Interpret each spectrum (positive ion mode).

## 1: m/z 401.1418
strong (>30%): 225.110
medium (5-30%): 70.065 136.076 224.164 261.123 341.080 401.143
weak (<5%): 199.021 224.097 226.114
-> Mass differences fit C6H8O6 to 225.110. By mass alone: 136.076 C8H10NO+, 70.065 C4H8N+. No confident formula. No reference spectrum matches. Retention 0.7 min.

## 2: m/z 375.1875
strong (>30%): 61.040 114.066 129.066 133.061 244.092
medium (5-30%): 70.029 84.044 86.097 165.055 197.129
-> Ion C15H27N4O7+, likely [M+H]+ of C15H26N4O7; structure open. This scan alone may not settle the call. Retention 0.7 min.
Annotated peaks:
  70.029 = C3H4NO+
  84.044 = C4H6NO+
  86.097 = C5H12N+
  114.066 = C4H8N3O+
  129.066 = C5H9N2O2+
  133.061 = C4H9N2O3+
  165.055 = C9H9O3+
  197.129 = C10H17N2O2+
  244.092 = C9H14N3O5+

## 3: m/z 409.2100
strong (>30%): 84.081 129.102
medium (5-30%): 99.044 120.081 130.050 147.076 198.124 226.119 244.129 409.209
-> [M+H]+ of C19H28N4O6; a weak lead is Asp-Lys-Phe, NCCCCC(NC(=O)C(N)CC(=O)O)C(=O)NC(Cc1ccccc1)C(=O)O or something close to it. Class: Polypeptides. Retention 0.7 min.
Annotated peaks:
  84.081 = C5H10N+
  99.044 = C5H7O2+
  120.081 = C8H10N+
  129.102 = C6H13N2O+
  130.050 = C5H8NO3+
  147.076 = C5H11N2O3+
  198.124 = C9H16N3O2+
  226.119 = C10H16N3O3+
  244.129 = C10H18N3O4+
  409.209 = C19H29N4O6+ (precursor)
Candidates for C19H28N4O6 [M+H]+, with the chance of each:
  Asp-Lys-Phe, NCCCCC(NC(=O)C(N)CC(=O)O)C(=O)NC(Cc1ccccc1)C(=O)O (0.59)
  not listed (0.41)

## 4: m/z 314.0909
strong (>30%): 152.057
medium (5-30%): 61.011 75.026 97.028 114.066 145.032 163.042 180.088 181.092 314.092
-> Candidate ion formulas, none certain: C11H16N5O4S+ 0.66. If right, neutral C11H15N5O4S, [M+H]+. If C11H16N5O4S+: peaks explained: 180.088 C7H10N5O+, 163.042 C6H11O3S+, 152.057 C5H6N5O+, 145.032 C6H9O2S+, 114.066 C4H8N3O+, 97.028 C5H5O2+, 75.026 C3H7S+, 61.011 C2H5S+. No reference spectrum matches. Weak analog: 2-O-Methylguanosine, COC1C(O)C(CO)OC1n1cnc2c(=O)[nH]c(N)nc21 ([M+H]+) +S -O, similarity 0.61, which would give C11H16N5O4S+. Retention 0.7 min.

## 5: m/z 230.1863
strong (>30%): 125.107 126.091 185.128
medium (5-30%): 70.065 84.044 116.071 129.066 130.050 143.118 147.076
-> Tentative composition C11H24N3O2+. Retention 0.7 min.
Annotated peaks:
  70.065 = C4H8N+
  84.044 = C4H6NO+
  116.071 = C5H10NO2+
  125.107 = C7H13N2+
  126.091 = C7H12NO+
  129.066 = C5H9N2O2+
  143.118 = C7H15N2O+
  185.128 = C9H17N2O2+

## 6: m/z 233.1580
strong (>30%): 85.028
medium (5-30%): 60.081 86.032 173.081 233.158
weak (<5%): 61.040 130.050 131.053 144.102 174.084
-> Ion formula C11H22NO4+; adduct and structure open. Class: Fatty Acyls. The selected precursor is its M+1 isotope peak. Retention 0.7 min.

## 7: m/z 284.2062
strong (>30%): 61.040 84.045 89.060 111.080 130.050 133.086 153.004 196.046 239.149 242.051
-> Ion formula C12H30NO6+; adduct and structure open. This scan alone may not settle the call. Retention 0.7 min.
Annotated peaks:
  89.060 = C4H9O2+
  111.080 = C7H11O+
  133.086 = C6H13O3+
  239.149 = C10H23O6+

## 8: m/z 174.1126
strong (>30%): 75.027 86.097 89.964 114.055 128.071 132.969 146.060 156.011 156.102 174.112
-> Ion C8H16NO3+, likely [M+H]+ of C8H15NO3; structure open. Retention 0.7 min.
Annotated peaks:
  86.097 = C5H12N+
  114.055 = C5H8NO2+
  128.071 = C6H10NO2+
  156.102 = C8H14NO2+
  174.112 = C8H16NO3+ (precursor)

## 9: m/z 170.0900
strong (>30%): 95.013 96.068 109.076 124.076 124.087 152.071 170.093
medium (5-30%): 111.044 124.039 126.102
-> No confident formula. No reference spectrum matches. Retention 0.8 min.

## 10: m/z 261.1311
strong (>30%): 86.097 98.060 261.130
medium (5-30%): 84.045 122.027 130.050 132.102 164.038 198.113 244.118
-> By mass alone: 132.102 C6H14NO2+, 98.060 C5H8NO+, 86.097 C5H12N+, 84.045 C4H6NO+. No confident formula. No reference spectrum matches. Retention 0.8 min.

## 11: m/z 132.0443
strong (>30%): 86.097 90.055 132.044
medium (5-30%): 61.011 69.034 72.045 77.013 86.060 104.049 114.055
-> Ion formula C8H6NO+; adduct and structure open. This ion alone may not settle the call. Much of the strong signal is not assigned to this ion. Retention 0.8 min.

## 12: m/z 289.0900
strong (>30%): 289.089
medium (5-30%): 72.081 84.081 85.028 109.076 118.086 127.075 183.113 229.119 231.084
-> By mass alone: 127.075 C7H11O2+, 118.086 C5H12NO2+, 109.076 C6H9N2+, 85.028 C4H5O2+, 84.081 C5H10N+, 72.081 C4H10N+. No confident formula. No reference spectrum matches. Retention 0.8 min.

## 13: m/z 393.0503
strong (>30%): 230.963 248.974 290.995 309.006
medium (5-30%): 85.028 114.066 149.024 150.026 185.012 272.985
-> By mass alone: 114.066 C4H8N3O+, 85.028 C4H5O2+. No confident formula. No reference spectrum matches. Retention 0.8 min.

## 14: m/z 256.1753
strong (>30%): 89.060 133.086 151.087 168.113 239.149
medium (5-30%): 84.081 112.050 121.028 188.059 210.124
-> Tentative composition C10H26NO6+. Retention 0.8 min.
Annotated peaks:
  84.081 = C5H10N+
  89.060 = C4H9O2+
  133.086 = C6H13O3+
  239.149 = C10H23O6+
Candidates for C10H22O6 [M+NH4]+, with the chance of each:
  pentaethylene glycol, OCCOCCOCCOCCOCCO (0.30)
  not listed (0.70)

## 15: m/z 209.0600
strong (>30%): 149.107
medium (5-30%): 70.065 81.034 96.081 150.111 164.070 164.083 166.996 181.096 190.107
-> By mass alone: 70.065 C4H8N+. No confident formula. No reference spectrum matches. Retention 0.8 min.

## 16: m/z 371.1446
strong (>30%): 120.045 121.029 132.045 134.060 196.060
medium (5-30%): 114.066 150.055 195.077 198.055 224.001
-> Ion C16H23N2O8+, likely [M+H]+ of C16H22N2O8; structure open. Retention 0.8 min.
Annotated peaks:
  120.045 = C7H6NO+
  121.029 = C7H5O2+
  132.045 = C8H6NO+
  134.060 = C8H8NO+
  150.055 = C8H8NO2+
  195.077 = C9H11N2O3+
  196.060 = C9H10NO4+
  198.055 = C12H8NO2+

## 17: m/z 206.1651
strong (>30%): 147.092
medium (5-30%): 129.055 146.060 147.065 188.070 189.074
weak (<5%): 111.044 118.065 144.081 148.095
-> Tentative composition C12H20N3+. This ion alone may not settle the call. Retention 0.8 min.
Annotated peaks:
  147.092 = C9H11N2+

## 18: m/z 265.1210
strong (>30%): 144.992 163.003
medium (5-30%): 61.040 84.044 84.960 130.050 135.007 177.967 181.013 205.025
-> By mass alone: 130.050 C5H8NO3+, 84.044 C4H6NO+. No confident formula. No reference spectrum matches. Retention 0.8 min.

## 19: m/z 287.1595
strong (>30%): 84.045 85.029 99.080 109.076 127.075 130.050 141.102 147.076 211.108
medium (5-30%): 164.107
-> Ion C13H23N2O5+, likely [M+H]+ of C13H22N2O5; structure open. Class: Carboxylic acids and derivatives. Retention 0.8 min.
Annotated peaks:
  84.045 = C4H6NO+
  85.029 = C4H5O2+
  99.080 = C6H11O+
  109.076 = C6H9N2+
  127.075 = C7H11O2+
  130.050 = C5H8NO3+
  141.102 = C7H13N2O+
  147.076 = C5H11N2O3+
  164.107 = C10H14NO+
  211.108 = C10H15N2O3+

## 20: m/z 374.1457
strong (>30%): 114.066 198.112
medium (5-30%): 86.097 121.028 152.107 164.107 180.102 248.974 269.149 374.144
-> By mass alone: 164.107 C10H14NO+, 152.107 C9H14NO+, 114.066 C4H8N3O+, 86.097 C5H12N+. Candidate ion formulas, none certain: C17H20N5O5+ 0.42. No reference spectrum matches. Retention 0.8 min.

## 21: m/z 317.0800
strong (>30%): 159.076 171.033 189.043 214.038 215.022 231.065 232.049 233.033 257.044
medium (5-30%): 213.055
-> By mass alone: 159.076 C6H11N2O3+. No confident formula. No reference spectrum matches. Retention 0.8 min.

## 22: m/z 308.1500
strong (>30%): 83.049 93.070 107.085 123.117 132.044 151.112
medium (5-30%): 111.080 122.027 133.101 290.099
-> By mass alone: 151.112 C10H15O+, 133.101 C10H13+, 123.117 C9H15+, 107.085 C8H11+, 93.070 C7H9+, 83.049 C5H7O+. No confident formula. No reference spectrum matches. Retention 0.9 min.

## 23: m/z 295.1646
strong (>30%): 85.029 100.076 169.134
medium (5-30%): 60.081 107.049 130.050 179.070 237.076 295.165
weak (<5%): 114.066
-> Candidate ion formulas, none certain: C15H23N2O4+ 0.87. If right, neutral C15H22N2O4, [M+H]+. If C15H23N2O4+: fragments: 179.070 C10H11O3+, 169.134 C9H17N2O+, 130.050 C5H8NO3+, 107.049 C7H7O+, 100.076 C5H10NO+, 85.029 C4H5O2+, 60.081 C3H10N+. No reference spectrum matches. Retention 0.9 min.

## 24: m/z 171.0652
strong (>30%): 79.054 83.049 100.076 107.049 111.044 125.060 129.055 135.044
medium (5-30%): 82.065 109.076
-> Tentatively 3,4-dihydroxyphenylglycol, OCC(O)c1ccc(O)c(O)c1 (C8H10O4, [M+H]+). Retention 0.9 min.
Annotated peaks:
  79.054 = C6H7+
  83.049 = C5H7O+
  107.049 = C7H7O+
  111.044 = C6H7O2+
  125.060 = C7H9O2+
  129.055 = C6H9O3+
  135.044 = C8H7O2+
Candidates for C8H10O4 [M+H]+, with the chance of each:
  3,4-dihydroxyphenylglycol, OCC(O)c1ccc(O)c(O)c1 (0.60)
  1,6-Dihydroxy-4-methylcyclohexa-2,4-diene-1-carboxylic acid, CC1=CC(O)C(O)(C(=O)O)C=C1 (0.08)
  1,6-dihydroxy-2-methylcyclohexa-2,4-dienecarboxylic acid, CC1=CC=CC(O)C1(O)C(=O)O (0.04)
  not listed (0.28)

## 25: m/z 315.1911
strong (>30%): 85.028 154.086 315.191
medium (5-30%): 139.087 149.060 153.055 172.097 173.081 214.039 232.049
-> Ion formula C15H27N2O5+; adduct and structure open. This scan alone may not settle the call. Retention 0.9 min.
Annotated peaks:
  85.028 = C4H5O2+
  139.087 = C7H11N2O+
  149.060 = C9H9O2+
  153.055 = C8H9O3+
  154.086 = C8H12NO2+
  172.097 = C8H14NO3+
  173.081 = C8H13O4+
  315.191 = C15H27N2O5+ (precursor)

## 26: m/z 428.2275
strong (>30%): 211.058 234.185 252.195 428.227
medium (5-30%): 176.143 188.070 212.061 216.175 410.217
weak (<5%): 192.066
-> Tentative composition C21H34NO8+. Retention 0.9 min.
Annotated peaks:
  176.143 = C12H18N+
  188.070 = C11H10NO2+
  192.066 = C10H10NO3+
  216.175 = C15H22N+
  234.185 = C15H24NO+
  252.195 = C15H26NO2+
  410.217 = C21H32NO7+
  428.227 = C21H34NO8+ (precursor)

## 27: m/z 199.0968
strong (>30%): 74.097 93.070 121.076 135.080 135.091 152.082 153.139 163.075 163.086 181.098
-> Mass differences fit 2 H2O to 163.075, CH2O2 + H2O to 135.080. By mass alone: 152.082 C7H10N3O+, 135.091 C8H11N2+, 121.076 C7H9N2+, 93.070 C7H9+. No confident formula. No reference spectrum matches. Retention 0.9 min.

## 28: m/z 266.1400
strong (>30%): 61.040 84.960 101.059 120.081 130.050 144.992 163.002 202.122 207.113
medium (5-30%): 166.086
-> Ion formula C14H20NO4+; adduct and structure open. Retention 0.9 min.

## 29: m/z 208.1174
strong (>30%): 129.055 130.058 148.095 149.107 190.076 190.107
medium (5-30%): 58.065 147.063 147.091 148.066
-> Mass differences fit H2O to 190.107. By mass alone: 58.065 C3H8N+. No confident formula. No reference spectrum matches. Retention 1.0 min.

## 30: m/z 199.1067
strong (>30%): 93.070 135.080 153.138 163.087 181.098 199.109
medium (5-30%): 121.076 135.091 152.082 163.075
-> Tentative composition C9H15N2O3+. This scan alone may not settle the call. Retention 1.0 min.

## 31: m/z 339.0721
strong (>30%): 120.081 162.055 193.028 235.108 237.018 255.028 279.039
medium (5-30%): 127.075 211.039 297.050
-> By mass alone: 120.081 C8H10N+. Candidate ion formulas, none certain: C16H11N4O5+ 0.27. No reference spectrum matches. Retention 1.0 min.

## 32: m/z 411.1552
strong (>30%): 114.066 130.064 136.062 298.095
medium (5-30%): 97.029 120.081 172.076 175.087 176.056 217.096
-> By mass alone: 136.062 C5H6N5+, 130.064 C9H8N+, 120.081 C8H10N+, 97.029 C5H5O2+. No confident formula. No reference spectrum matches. Retention 1.0 min.

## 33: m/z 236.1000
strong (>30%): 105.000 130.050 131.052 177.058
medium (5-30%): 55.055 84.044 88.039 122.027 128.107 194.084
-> By mass alone: 130.050 C5H8NO3+, 128.107 C7H14NO+, 88.039 C3H6NO2+, 84.044 C4H6NO+, 55.055 C4H7+. No confident formula. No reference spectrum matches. Retention 1.0 min.

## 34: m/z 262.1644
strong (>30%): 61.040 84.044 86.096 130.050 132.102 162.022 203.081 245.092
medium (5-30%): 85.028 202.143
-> Tentative composition C12H24NO5+. This ion alone may not settle the call. Retention 1.0 min.
Annotated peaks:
  84.044 = C4H6NO+
  85.028 = C4H5O2+
  86.096 = C5H12N+
  130.050 = C5H8NO3+
  132.102 = C6H14NO2+
  202.143 = C10H20NO3+

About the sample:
Source: Homo sapiens
Mass spectrometer: Q Exactive
Preparation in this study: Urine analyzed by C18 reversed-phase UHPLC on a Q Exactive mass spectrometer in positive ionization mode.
This injection: material: urine; clinical group: type 1 diabetes; method: C18 RP-UHPLC positive mode, Q Exactive
Title: SEED Grants - - Urine
Keywords: GNPS, Urine, SEED Grants, Metabolomics
Repository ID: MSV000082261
